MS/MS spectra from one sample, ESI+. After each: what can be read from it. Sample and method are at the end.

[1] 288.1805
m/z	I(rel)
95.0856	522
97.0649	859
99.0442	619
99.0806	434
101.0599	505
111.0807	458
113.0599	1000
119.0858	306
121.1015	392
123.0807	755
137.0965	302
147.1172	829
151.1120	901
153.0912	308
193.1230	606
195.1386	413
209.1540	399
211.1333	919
Likely formula C14H22O5 ([M+NH4]+, ion C14H26NO5+). This scan alone may not settle the call. Observed at 214 s.
Peaks: m/z 95.0856 C7H11+; m/z 97.0649 C6H9O+; m/z 99.0442 C5H7O2+; m/z 99.0806 C6H11O+; m/z 101.0599 C5H9O2+; m/z 111.0807 C7H11O+; m/z 113.0599 C6H9O2+; m/z 119.0858 C9H11+; m/z 137.0965 C9H13O+; m/z 147.1172 C11H15+; m/z 151.1120 C10H15O+; m/z 153.0912 C9H13O2+; m/z 193.1230 C12H17O2+ (loss of C2H9NO3); m/z 195.1386 C12H19O2+ (loss of C2H7NO3); m/z 209.1540 C13H21O2+ (loss of CH5NO3); m/z 211.1333 C12H19O3+ (loss of C2H7NO2)

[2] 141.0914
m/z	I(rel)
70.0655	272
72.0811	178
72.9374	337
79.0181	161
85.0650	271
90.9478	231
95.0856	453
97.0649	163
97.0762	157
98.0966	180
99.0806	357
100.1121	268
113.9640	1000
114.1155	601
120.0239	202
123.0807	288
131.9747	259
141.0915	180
Losses from the precursor: C2H2O to 99.0806, CH2O2 to 95.0856. By mass alone: 99.0806 C6H11O+, 97.0762 C5H9N2+, 97.0649 C6H9O+, 95.0856 C7H11+, 85.0650 C5H9O+, 72.0811 C4H10N+, 70.0655 C4H8N+. Observed at 205 s.

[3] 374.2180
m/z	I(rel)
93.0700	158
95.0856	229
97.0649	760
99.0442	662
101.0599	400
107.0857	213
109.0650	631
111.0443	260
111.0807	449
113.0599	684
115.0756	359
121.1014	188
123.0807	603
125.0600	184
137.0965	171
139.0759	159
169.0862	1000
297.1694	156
Likely formula C18H28O7 ([M+NH4]+, ion C18H32NO7+). Observed at 214 s.
Peaks: m/z 93.0700 C7H9+; m/z 95.0856 C7H11+; m/z 97.0649 C6H9O+; m/z 99.0442 C5H7O2+; m/z 101.0599 C5H9O2+; m/z 107.0857 C8H11+; m/z 109.0650 C7H9O+; m/z 111.0443 C6H7O2+; m/z 111.0807 C7H11O+; m/z 113.0599 C6H9O2+; m/z 115.0756 C6H11O2+; m/z 125.0600 C7H9O2+; m/z 137.0965 C9H13O+; m/z 139.0759 C8H11O2+; m/z 169.0862 C9H13O3+; m/z 297.1694 C16H25O5+ (loss of C2H7NO2)

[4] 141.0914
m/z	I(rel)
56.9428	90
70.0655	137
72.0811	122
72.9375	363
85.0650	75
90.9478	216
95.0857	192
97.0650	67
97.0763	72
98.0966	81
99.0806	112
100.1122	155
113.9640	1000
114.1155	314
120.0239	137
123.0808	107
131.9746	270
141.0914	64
Losses from the precursor: C2H2O to 99.0806, CH2O2 to 95.0857. By mass alone: 99.0806 C6H11O+, 97.0763 C5H9N2+, 97.0650 C6H9O+, 95.0857 C7H11+, 85.0650 C5H9O+, 72.0811 C4H10N+, 70.0655 C4H8N+. Observed at 192 s.

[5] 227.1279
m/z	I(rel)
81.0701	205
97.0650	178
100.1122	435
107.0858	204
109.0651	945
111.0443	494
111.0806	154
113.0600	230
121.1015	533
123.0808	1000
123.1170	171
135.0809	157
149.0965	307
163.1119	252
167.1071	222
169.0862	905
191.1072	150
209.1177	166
Likely formula C12H18O4 ([M+H]+, ion C12H19O4+). Observed at 196 s.
Peaks: m/z 81.0701 C6H9+; m/z 97.0650 C6H9O+; m/z 107.0858 C8H11+; m/z 109.0651 C7H9O+; m/z 111.0443 C6H7O2+; m/z 111.0806 C7H11O+; m/z 113.0600 C6H9O2+; m/z 123.1170 C9H15+; m/z 135.0809 C9H11O+ (loss of C3H8O3); m/z 149.0965 C10H13O+ (loss of C2H6O3); m/z 163.1119 C11H15O+ (loss of CH2O2 + H2O); m/z 167.1071 C10H15O2+ (loss of C2H4O2); m/z 169.0862 C9H13O3+ (loss of C3H6O); m/z 191.1072 C12H15O2+ (loss of 2 H2O); m/z 209.1177 C12H17O3+ (loss of H2O)

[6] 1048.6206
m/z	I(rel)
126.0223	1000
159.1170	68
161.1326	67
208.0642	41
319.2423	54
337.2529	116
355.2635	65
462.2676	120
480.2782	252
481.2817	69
[2M+NH4]+ of C26H45NO7S; a weak lead is taurohyocholic acid, CC(CCC(=O)NCCS(=O)(=O)O)C1CCC2C3C(O)C(O)C4CC(O)CCC4(C)C3CCC12C or something close to it. Another ion of the same compound would help confirm this. Observed at 198 s.
Peaks: m/z 126.0223 C2H8NO3S+; m/z 159.1170 C12H15+; m/z 161.1326 C12H17+; m/z 208.0642 C7H14NO4S+; m/z 355.2635 C24H35O2+; m/z 480.2782 C26H42NO5S+

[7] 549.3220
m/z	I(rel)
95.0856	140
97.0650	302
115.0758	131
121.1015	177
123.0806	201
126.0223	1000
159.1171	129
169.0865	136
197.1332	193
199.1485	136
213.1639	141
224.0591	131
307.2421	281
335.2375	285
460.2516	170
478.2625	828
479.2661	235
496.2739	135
Best ion formula, uncertain: C26H49N2O8S+. This scan alone may not settle the call. Observed at 207 s.
Peaks: m/z 95.0856 C7H11+; m/z 97.0650 C6H9O+; m/z 115.0758 C6H11O2+; m/z 126.0223 C2H8NO3S+; m/z 159.1171 C12H15+; m/z 169.0865 C9H13O3+; m/z 197.1332 C15H17+; m/z 199.1485 C15H19+; m/z 213.1639 C16H21+; m/z 224.0591 C7H14NO5S+; m/z 460.2516 C26H38NO4S+ (loss of H11NO4); m/z 478.2625 C26H40NO5S+ (loss of H9NO3); m/z 496.2739 C26H42NO6S+ (loss of 2 H2O + NH3)

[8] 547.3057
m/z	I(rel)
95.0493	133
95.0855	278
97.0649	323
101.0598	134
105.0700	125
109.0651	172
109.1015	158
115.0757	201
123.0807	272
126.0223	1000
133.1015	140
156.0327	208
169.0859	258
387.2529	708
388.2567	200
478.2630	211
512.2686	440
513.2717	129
Likely formula C26H43NO8S ([M+NH4]+, ion C26H47N2O8S+). This scan alone may not settle the call. Observed at 211 s.
Peaks: m/z 95.0493 C6H7O+; m/z 95.0855 C7H11+; m/z 97.0649 C6H9O+; m/z 101.0598 C5H9O2+; m/z 105.0700 C8H9+; m/z 109.0651 C7H9O+; m/z 109.1015 C8H13+; m/z 115.0757 C6H11O2+; m/z 126.0223 C2H8NO3S+; m/z 133.1015 C10H13+; m/z 156.0327 C3H10NO4S+; m/z 169.0859 C9H13O3+; m/z 387.2529 C24H35O4+; m/z 512.2686 C26H42NO7S+ (loss of H2O + NH3)

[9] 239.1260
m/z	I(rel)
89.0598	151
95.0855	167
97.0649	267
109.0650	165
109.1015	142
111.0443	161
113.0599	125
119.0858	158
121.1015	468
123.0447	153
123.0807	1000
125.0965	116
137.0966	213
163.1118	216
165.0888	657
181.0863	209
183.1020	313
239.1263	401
Likely formula C11H20O4 ([M+Na]+, ion C11H20NaO4+). This scan alone may not settle the call. Observed at 185 s.
Peaks: m/z 89.0598 C4H9O2+; m/z 95.0855 C7H11+; m/z 97.0649 C6H9O+; m/z 109.0650 C7H9O+; m/z 109.1015 C8H13+; m/z 111.0443 C6H7O2+; m/z 113.0599 C6H9O2+; m/z 119.0858 C9H11+; m/z 123.0447 C7H7O2+; m/z 125.0965 C8H13O+; m/z 137.0966 C9H13O+; m/z 163.1118 C11H15O+ (loss of H5NaO3); m/z 165.0888 C8H14NaO2+ (loss of C3H6O2); m/z 183.1020 C10H15O3+ (loss of CH5NaO); m/z 239.1263 C11H20NaO4+ precursor

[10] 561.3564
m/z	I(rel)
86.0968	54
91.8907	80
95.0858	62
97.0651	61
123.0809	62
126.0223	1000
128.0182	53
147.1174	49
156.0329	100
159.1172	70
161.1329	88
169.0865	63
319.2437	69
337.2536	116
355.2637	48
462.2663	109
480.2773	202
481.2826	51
Likely formula C28H49NO7S ([M+NH4]+, ion C28H53N2O7S+). This scan alone may not settle the call. Observed at 199 s.
Candidates for C28H49NO7S [M+NH4]+, with the chance of each: CCC1C(O)C2C3CCC(C(C)CCC(=O)NCCS(=O)(=O)O)C3(C)CC(O)C2C2(C)CCC(O)CC12 (0.15); CCOC1CC2CC(O)CCC2(C)C2CC(O)C3(C)C(C(C)CCC(=O)NCCS(=O)(=O)O)CCC3C12 (in silico) (0.04); CCOC1CCC2(C)C(C1)CC(O)C1C2CC(O)C2(C)C(C(C)CCC(=O)NCCS(=O)(=O)O)CCC12 (in silico) (0.04); not listed (0.77)
Peaks: m/z 86.0968 C5H12N+; m/z 95.0858 C7H11+; m/z 97.0651 C6H9O+; m/z 126.0223 C2H8NO3S+; m/z 147.1174 C11H15+; m/z 156.0329 C3H10NO4S+; m/z 159.1172 C12H15+; m/z 161.1329 C12H17+; m/z 169.0865 C9H13O3+; m/z 337.2536 C16H37N2O3S+; m/z 480.2773 C26H42NO5S+ (loss of C2H11NO2)

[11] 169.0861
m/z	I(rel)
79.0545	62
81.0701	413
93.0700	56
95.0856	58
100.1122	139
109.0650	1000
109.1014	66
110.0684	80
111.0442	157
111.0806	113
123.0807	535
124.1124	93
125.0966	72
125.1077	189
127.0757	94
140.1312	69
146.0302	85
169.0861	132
Likely formula C9H12O3 ([M+H]+, ion C9H13O3+). Observed at 187 s.
Candidates for C9H12O3 [M+H]+, with the chance of each: 3-methyl-2-(3-oxobutyl)-2H-furan-5-one, CC(=O)CCC1OC(=O)C=C1C (0.09); 3,5-dimethyl-5-(2-oxopropyl)furan-2-one, CC(=O)CC1(C)C=C(C)C(=O)O1 (0.05); CC(=O)CCC1=C(C)COC1=O (in silico) (0.04); not listed (0.82)
Peaks: m/z 79.0545 C6H7+ (loss of C3H6O3); m/z 81.0701 C6H9+ (loss of C3H4O3); m/z 93.0700 C7H9+ (loss of C2H4O3); m/z 95.0856 C7H11+ (loss of C2H2O3); m/z 109.0650 C7H9O+ (loss of C2H4O2); m/z 111.0442 C6H7O2+ (loss of C3H6O); m/z 111.0806 C7H11O+ (loss of C2H2O2); m/z 125.0966 C8H13O+ (loss of CO2); m/z 127.0757 C7H11O2+ (loss of C2H2O); m/z 169.0861 C9H13O3+ precursor

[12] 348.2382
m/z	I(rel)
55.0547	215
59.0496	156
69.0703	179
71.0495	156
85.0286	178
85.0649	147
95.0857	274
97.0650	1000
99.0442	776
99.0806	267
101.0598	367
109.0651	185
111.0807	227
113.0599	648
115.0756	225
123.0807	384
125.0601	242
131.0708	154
Best ion formula, uncertain: C17H34NO6+. Another ion of the same compound would help confirm this. Observed at 212 s.
Peaks: m/z 55.0547 C4H7+; m/z 59.0496 C3H7O+; m/z 69.0703 C5H9+; m/z 71.0495 C4H7O+; m/z 85.0286 C4H5O2+; m/z 85.0649 C5H9O+; m/z 95.0857 C7H11+; m/z 97.0650 C6H9O+; m/z 99.0442 C5H7O2+; m/z 99.0806 C6H11O+; m/z 101.0598 C5H9O2+; m/z 109.0651 C7H9O+; m/z 111.0807 C7H11O+; m/z 113.0599 C6H9O2+; m/z 115.0756 C6H11O2+; m/z 125.0601 C7H9O2+; m/z 131.0708 C6H11O3+

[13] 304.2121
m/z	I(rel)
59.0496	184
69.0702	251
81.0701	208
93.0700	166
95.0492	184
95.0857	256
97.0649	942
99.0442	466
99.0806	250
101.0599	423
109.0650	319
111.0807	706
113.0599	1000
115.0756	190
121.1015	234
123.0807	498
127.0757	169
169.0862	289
Likely formula C15H26O5 ([M+NH4]+, ion C15H30NO5+). Observed at 197 s.
Peaks: m/z 59.0496 C3H7O+; m/z 69.0702 C5H9+; m/z 81.0701 C6H9+; m/z 93.0700 C7H9+; m/z 95.0492 C6H7O+; m/z 95.0857 C7H11+; m/z 97.0649 C6H9O+; m/z 99.0442 C5H7O2+; m/z 99.0806 C6H11O+; m/z 101.0599 C5H9O2+; m/z 109.0650 C7H9O+; m/z 111.0807 C7H11O+; m/z 113.0599 C6H9O2+; m/z 115.0756 C6H11O2+; m/z 127.0757 C7H11O2+

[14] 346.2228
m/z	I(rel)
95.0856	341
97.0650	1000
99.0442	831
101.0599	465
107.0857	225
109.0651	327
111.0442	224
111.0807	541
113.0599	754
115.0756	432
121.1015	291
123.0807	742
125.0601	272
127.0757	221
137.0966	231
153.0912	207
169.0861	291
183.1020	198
Likely formula C17H28O6 ([M+NH4]+, ion C17H32NO6+). Observed at 201 s.
Peaks: m/z 95.0856 C7H11+; m/z 97.0650 C6H9O+; m/z 99.0442 C5H7O2+; m/z 101.0599 C5H9O2+; m/z 107.0857 C8H11+; m/z 109.0651 C7H9O+; m/z 111.0442 C6H7O2+; m/z 111.0807 C7H11O+; m/z 113.0599 C6H9O2+; m/z 115.0756 C6H11O2+; m/z 125.0601 C7H9O2+; m/z 127.0757 C7H11O2+; m/z 137.0966 C9H13O+; m/z 153.0912 C9H13O2+; m/z 169.0861 C9H13O3+; m/z 183.1020 C10H15O3+

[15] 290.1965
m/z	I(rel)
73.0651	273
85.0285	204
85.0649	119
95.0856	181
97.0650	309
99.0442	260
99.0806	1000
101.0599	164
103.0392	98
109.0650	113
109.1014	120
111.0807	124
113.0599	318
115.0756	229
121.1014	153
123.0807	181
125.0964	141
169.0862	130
Likely formula C14H24O5 ([M+NH4]+, ion C14H28NO5+). Observed at 201 s.
Peaks: m/z 73.0651 C4H9O+; m/z 85.0285 C4H5O2+; m/z 85.0649 C5H9O+; m/z 95.0856 C7H11+; m/z 97.0650 C6H9O+; m/z 99.0442 C5H7O2+; m/z 99.0806 C6H11O+; m/z 101.0599 C5H9O2+; m/z 103.0392 C4H7O3+; m/z 109.0650 C7H9O+; m/z 109.1014 C8H13+; m/z 111.0807 C7H11O+; m/z 113.0599 C6H9O2+; m/z 115.0756 C6H11O2+; m/z 125.0964 C8H13O+

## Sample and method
Organism: Mus musculus
Mass spectrometer: Q Exactive
Preparation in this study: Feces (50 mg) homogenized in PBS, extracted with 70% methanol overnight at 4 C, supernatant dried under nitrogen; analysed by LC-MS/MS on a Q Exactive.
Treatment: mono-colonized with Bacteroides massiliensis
Material: feces
Title: Mono-Colonized GF Reporter Mice
